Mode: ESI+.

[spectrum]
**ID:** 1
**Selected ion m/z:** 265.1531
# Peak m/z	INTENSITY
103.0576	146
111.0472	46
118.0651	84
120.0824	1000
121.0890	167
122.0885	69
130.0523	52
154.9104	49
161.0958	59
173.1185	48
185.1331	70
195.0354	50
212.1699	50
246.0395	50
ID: Likely formula C14H20N2O3 ([M+H]+, ion C14H21N2O3+). This scan alone may not settle the call. Estimated probability 0.83. Elutes at 90 s.
Peak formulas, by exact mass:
m/z 118.0651 C8H8N+ loss of C6H13NO3
m/z 120.0824 C8H10N+ loss of C6H11NO3
m/z 121.0890 C8H11N+•
m/z 173.1185 C9H17O3+ loss of C5H4N2

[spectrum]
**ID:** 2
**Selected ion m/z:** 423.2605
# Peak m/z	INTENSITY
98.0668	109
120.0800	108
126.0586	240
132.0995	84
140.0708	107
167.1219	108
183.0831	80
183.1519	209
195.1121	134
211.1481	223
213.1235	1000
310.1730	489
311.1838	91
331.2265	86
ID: Likely formula C21H34N4O5 ([M+H]+, ion C21H35N4O5+). This scan alone may not settle the call. Estimated probability 0.93. Elutes at 133 s.
Structure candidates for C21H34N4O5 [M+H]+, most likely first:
CC(C)CC(N)C(=O)N1CCCC1C(=O)N1CCCC1C(=O)N1CCCC1C(=O)O (in silico): 9%
CCC(C)C(N)C(=O)N1CCCC1C(=O)N1CCCC1C(=O)N1CCCC1C(=O)O (in silico): 8%
none of these: 83%
Peak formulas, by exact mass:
m/z 140.0708 C7H10NO2+
m/z 211.1481 C16H19+
m/z 213.1235 C10H17N2O3+

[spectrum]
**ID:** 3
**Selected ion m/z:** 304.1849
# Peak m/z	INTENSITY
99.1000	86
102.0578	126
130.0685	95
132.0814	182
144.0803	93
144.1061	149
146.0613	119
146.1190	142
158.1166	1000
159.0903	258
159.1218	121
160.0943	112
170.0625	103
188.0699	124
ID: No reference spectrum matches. No confident formula. Low-mass fragments fit 146.1190 C7H16NO2+, 132.0814 C9H10N+. Elutes at 151 s.

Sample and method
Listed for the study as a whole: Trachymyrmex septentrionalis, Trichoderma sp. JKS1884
Acquired on: maXis
Run details: time: day 0; treatment: Trichoderma sp. JKS1884; extract: dichloromethane:methanol 2:1; material: fungus garden
Data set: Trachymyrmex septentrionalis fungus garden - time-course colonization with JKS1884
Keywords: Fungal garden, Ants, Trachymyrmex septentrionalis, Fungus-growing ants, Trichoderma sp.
